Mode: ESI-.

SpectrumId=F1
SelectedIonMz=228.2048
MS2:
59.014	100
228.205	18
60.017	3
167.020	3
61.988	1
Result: Likely formula C14H28O2 ([M-H]-, ion C14H27O2-). The selected precursor is its M+1 isotope peak. Observed at 2.2 min. Energy setting: 30.

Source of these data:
Sample origin: Homo sapiens
Instrument: Thermo Q Exactive Orbitrap
Study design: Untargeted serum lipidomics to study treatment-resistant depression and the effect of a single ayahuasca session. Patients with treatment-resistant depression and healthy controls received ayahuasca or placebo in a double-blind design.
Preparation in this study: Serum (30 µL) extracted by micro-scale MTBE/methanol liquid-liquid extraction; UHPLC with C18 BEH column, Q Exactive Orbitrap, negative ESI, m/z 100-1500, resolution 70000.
Treatment: ayahuasca
Clinical group: treatment-resistant depression
Material: blood serum
Sample metadata: sample source: Blood serum
Data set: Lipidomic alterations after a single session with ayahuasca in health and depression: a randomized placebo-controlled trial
